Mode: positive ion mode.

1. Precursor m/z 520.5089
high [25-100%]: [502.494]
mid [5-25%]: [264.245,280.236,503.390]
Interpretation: The ion is C34H66NO2+. This scan alone may not settle the call. Eluted at 103 s.

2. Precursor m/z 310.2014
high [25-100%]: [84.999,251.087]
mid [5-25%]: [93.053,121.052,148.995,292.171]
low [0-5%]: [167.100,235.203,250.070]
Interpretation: Ion formula probably C17H28NO4+. This scan alone may not settle the call. Some main peaks are unassigned, so the spectrum may be mixed. Eluted at 170 s.

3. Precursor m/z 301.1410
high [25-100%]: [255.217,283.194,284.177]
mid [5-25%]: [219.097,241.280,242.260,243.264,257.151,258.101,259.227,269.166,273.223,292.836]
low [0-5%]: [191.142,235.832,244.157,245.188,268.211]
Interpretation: Ion formula probably C16H22NaO4+. This scan alone may not settle the call. Some main peaks are unassigned, so the spectrum may be mixed. Eluted at 168 s.

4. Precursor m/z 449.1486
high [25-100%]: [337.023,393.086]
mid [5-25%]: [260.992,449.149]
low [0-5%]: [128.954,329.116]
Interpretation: Formula candidates: C20H25N4O6S+ 0.27. Mass differences fit C4H8 to 393.086. Eluted at 188 s.

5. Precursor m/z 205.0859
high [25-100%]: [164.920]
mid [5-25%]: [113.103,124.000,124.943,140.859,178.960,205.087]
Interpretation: Likely inorganic or metal-containing ion. This scan alone may not settle the call. Eluted at 85 s.

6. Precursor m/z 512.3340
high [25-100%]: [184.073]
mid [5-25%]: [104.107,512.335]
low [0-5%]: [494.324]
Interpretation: A weak lead: LPC 16:0;O, C24H50NO8P, [M+H]+. Eluted at 209 s.

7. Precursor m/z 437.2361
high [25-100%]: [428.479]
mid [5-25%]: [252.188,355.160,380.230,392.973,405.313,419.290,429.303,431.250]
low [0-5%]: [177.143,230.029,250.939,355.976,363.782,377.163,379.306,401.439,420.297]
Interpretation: Ion formula probably C18H38NaO10+. Another ion of the same compound would help confirm this. Some main peaks are unassigned, so the spectrum may be mixed. Eluted at 166 s.

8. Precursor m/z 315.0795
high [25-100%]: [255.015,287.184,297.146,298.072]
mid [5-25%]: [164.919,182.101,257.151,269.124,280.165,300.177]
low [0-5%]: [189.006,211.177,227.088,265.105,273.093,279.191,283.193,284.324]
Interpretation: The ion is C10H16N2NaO8+. Another ion of the same compound would help confirm this. Some main peaks are unassigned, so the spectrum may be mixed. Eluted at 138 s.

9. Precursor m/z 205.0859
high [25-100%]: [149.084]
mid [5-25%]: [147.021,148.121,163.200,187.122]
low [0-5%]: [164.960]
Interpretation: Ion formula probably C12H13O3+. This scan alone may not settle the call. Some main peaks are unassigned, so the spectrum may be mixed. Eluted at 124 s.

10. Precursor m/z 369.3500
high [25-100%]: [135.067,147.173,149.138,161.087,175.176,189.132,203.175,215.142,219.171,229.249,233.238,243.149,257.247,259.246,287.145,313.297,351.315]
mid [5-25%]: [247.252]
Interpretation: Ion formula probably C27H45+. This scan alone may not settle the call. Some main peaks are unassigned, so the spectrum may be mixed. Eluted at 120 s.

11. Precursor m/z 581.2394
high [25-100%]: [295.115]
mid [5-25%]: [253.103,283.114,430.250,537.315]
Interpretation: Ion formula probably C33H33N4O6+. This scan alone may not settle the call. Eluted at 186 s.

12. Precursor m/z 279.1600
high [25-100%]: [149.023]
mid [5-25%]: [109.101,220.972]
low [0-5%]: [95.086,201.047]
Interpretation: Ion C16H23O4+, likely [M+H]+ of C16H22O4; structure open. Likely class: Benzene and substituted derivatives. Eluted at 215 s.
Ranked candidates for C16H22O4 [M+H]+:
Dibutyl phthalate, CCCCOC(=O)c1ccccc1C(=O)OCCCC 0.30
Diisobutyl phthalate, CC(C)COC(=O)c1ccccc1C(=O)OCC(C)C 0.08
MEHP, CCCCC(CC)COC(=O)c1ccccc1C(=O)O 0.05
Octyl hydrogen phthalate, CCCCCCCCOC(=O)c1ccccc1C(=O)O 0.05
not listed 0.52

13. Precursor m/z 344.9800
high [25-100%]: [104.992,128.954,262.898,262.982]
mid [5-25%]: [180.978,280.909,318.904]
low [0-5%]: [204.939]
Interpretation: Likely inorganic or metal-containing ion. Eluted at 64 s.

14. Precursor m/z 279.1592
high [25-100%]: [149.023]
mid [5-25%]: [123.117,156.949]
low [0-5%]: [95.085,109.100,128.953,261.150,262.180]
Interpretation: Ion C16H23O4+, likely [M+H]+ of C16H22O4; structure open. Likely class: Benzene and substituted derivatives. Eluted at 170 s.
Ranked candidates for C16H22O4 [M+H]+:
Dibutyl phthalate, CCCCOC(=O)c1ccccc1C(=O)OCCCC 0.30
Diisobutyl phthalate, CC(C)COC(=O)c1ccccc1C(=O)OCC(C)C 0.11
MEHP, CCCCC(CC)COC(=O)c1ccccc1C(=O)O 0.07
Octyl hydrogen phthalate, CCCCCCCCOC(=O)c1ccccc1C(=O)O 0.05
not listed 0.47

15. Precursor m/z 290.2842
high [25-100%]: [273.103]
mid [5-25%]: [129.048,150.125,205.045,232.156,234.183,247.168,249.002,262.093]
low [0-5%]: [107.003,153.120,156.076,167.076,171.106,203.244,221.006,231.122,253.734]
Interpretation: Ion formula probably C20H36N+. Some main peaks are unassigned, so the spectrum may be mixed. Eluted at 116 s.

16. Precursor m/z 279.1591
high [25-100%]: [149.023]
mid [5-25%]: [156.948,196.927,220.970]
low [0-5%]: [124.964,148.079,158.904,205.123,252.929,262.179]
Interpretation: Ion C16H23O4+, likely [M+H]+ of C16H22O4; structure open. Likely class: Benzene and substituted derivatives. Eluted at 104 s.
Ranked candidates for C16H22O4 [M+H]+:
Dibutyl phthalate, CCCCOC(=O)c1ccccc1C(=O)OCCCC 0.30
Diisobutyl phthalate, CC(C)COC(=O)c1ccccc1C(=O)OCC(C)C 0.11
MEHP, CCCCC(CC)COC(=O)c1ccccc1C(=O)O 0.08
Octyl hydrogen phthalate, CCCCCCCCOC(=O)c1ccccc1C(=O)O 0.05
not listed 0.46

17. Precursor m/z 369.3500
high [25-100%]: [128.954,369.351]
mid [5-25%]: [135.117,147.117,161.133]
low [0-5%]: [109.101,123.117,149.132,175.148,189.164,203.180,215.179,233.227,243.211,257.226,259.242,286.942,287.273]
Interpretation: Fragment formulas: 243.211 C18H27+, 161.133 C12H17+, 147.117 C11H15+, 135.117 C10H15+. [M+H-H2O]+ of C27H46O; best candidate, uncertain: Cholesterol, CC(C)CCCC(C)C1CCC2C3CC=C4CC(O)CCC4(C)C3CCC12C. Eluted at 94 s.

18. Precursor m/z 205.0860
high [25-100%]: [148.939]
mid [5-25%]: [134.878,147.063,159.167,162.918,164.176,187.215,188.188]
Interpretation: Ion formula probably C12H13O3+. This scan alone may not settle the call. Some main peaks are unassigned, so the spectrum may be mixed. Eluted at 217 s.

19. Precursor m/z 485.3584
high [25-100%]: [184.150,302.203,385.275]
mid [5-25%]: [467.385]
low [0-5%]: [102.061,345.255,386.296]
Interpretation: Ion formula probably C26H49N2O6+. This scan alone may not settle the call. Some main peaks are unassigned, so the spectrum may be mixed. Eluted at 208 s.

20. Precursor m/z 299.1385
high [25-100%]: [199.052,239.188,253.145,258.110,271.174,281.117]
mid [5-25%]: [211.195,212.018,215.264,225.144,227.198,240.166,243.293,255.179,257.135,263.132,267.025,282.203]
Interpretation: Ion formula probably C17H19N2O3+. This scan alone may not settle the call. Eluted at 180 s.

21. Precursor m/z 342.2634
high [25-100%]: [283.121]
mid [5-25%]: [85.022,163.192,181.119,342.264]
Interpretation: Ion formula probably C19H36NO4+. This scan alone may not settle the call. Some main peaks are unassigned, so the spectrum may be mixed. Eluted at 229 s.

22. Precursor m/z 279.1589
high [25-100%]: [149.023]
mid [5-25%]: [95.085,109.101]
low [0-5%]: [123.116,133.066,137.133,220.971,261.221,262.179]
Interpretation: Tentatively Dibutyl phthalate, CCCCOC(=O)c1ccccc1C(=O)OCCCC or a related isomer (C16H22O4, [M+H]+). Likely class: Benzene and substituted derivatives. Eluted at 237 s.
Ranked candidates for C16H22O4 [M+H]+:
Dibutyl phthalate, CCCCOC(=O)c1ccccc1C(=O)OCCCC 0.51
Diisobutyl phthalate, CC(C)COC(=O)c1ccccc1C(=O)OCC(C)C 0.07
MEHP, CCCCC(CC)COC(=O)c1ccccc1C(=O)O 0.05
not listed 0.37

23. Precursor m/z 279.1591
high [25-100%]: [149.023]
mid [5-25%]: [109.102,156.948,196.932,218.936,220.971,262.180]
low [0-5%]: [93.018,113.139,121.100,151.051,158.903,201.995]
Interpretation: Assigned ions: 149.023 C8H5O3+, 109.102 C8H13+. Ion C16H23O4+, likely [M+H]+ of C16H22O4; structure open. Likely class: Benzene and substituted derivatives. Eluted at 66 s.
Ranked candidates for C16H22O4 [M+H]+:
Dibutyl phthalate, CCCCOC(=O)c1ccccc1C(=O)OCCCC 0.30
Diisobutyl phthalate, CC(C)COC(=O)c1ccccc1C(=O)OCC(C)C 0.11
MEHP, CCCCC(CC)COC(=O)c1ccccc1C(=O)O 0.08
Octyl hydrogen phthalate, CCCCCCCCOC(=O)c1ccccc1C(=O)O 0.05
not listed 0.46

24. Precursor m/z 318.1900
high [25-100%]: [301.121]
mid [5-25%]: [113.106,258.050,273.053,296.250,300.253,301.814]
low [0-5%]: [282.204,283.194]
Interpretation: Ion formula probably C15H28NO6+. This scan alone may not settle the call. Some main peaks are unassigned, so the spectrum may be mixed. Eluted at 232 s.

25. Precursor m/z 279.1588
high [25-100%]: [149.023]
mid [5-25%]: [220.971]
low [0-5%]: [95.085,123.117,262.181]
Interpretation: Ion C16H23O4+, likely [M+H]+ of C16H22O4; structure open. Likely class: Benzene and substituted derivatives. Eluted at 192 s.
Ranked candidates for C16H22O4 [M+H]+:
Dibutyl phthalate, CCCCOC(=O)c1ccccc1C(=O)OCCCC 0.30
Diisobutyl phthalate, CC(C)COC(=O)c1ccccc1C(=O)OCC(C)C 0.11
MEHP, CCCCC(CC)COC(=O)c1ccccc1C(=O)O 0.08
Octyl hydrogen phthalate, CCCCCCCCOC(=O)c1ccccc1C(=O)O 0.05
not listed 0.46

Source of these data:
Sample origin: Homo sapiens
Acquired on: LTQ Velos ETD
Material: blood plasma
Clinical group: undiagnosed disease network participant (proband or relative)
Method: LC-MS/MS lipidomics, positive mode
Project: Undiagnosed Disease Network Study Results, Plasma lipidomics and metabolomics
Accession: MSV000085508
